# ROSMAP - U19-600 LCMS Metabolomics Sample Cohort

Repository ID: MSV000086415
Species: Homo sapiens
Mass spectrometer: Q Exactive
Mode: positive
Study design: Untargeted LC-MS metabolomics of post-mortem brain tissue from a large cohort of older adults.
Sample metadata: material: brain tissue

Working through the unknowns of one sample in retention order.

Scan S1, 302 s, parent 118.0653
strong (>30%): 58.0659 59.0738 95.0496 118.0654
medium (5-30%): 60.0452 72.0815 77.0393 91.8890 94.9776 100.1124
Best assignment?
Composition C8H8N+; not identified further.

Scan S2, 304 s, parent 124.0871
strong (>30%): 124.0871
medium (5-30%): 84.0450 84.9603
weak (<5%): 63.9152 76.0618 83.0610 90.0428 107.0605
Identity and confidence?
Tentative composition C6H10N3+.

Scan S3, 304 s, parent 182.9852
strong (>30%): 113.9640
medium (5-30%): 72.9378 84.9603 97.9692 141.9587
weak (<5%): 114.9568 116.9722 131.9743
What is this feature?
Likely inorganic or metal-containing ion.

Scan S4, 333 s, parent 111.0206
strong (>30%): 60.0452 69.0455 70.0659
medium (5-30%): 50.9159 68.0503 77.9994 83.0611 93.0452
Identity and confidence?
Unassigned.

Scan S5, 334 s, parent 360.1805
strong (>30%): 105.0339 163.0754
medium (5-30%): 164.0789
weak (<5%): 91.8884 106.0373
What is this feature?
[M+NH4]+ of C20H22O5; best candidate, uncertain: Di(propylene glycol) dibenzoate, CC(COCC(C)OC(=O)c1ccccc1)OC(=O)c1ccccc1. Class: Benzene and substituted derivatives.
Annotated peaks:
m/z 163.0754 C10H11O2+
m/z 105.0339 C7H5O+
Structure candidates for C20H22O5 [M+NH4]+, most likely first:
Di(propylene glycol) dibenzoate, CC(COCC(C)OC(=O)c1ccccc1)OC(=O)c1ccccc1: 0.63
2-(2-benzoyloxypropoxy)propyl benzoate, CC(COC(=O)c1ccccc1)OCC(C)OC(=O)c1ccccc1: 0.14
2-(1-benzoyloxypropan-2-yloxy)propyl benzoate, CC(COC(=O)c1ccccc1)OC(C)COC(=O)c1ccccc1: 0.06
3-(3-benzoyloxypropoxy)propyl benzoate, O=C(OCCCOCCCOC(=O)c1ccccc1)c1ccccc1: 0.04
none of these: 0.13

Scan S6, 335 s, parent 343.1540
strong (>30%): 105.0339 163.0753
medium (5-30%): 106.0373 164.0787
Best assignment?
[M+H]+ of C20H22O5; best candidate, uncertain: Di(propylene glycol) dibenzoate, CC(COCC(C)OC(=O)c1ccccc1)OC(=O)c1ccccc1. Class: Benzene and substituted derivatives.
Annotated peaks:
m/z 163.0753 C10H11O2+
m/z 105.0339 C7H5O+
Structure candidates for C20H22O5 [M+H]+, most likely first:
Di(propylene glycol) dibenzoate, CC(COCC(C)OC(=O)c1ccccc1)OC(=O)c1ccccc1: 0.61
2-(2-benzoyloxypropoxy)propyl benzoate, CC(COC(=O)c1ccccc1)OCC(C)OC(=O)c1ccccc1: 0.11
3-(3-benzoyloxypropoxy)propyl benzoate, O=C(OCCCOCCCOC(=O)c1ccccc1)c1ccccc1: 0.10
2-(1-benzoyloxypropan-2-yloxy)propyl benzoate, CC(COC(=O)c1ccccc1)OC(C)COC(=O)c1ccccc1: 0.09
none of these: 0.09

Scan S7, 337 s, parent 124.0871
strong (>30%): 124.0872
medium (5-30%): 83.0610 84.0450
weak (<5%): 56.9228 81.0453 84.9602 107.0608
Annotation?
Tentative composition C6H10N3+.
Annotated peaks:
m/z 124.0872 C6H10N3+ precursor
m/z 107.0608 C6H7N2+
m/z 83.0610 C4H7N2+
m/z 81.0453 C4H5N2+

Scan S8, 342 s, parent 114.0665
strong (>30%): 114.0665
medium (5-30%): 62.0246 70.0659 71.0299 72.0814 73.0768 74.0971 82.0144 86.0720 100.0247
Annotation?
Neutral losses: CO to 86.0720. By mass alone: 86.0720 C3H8N3+.
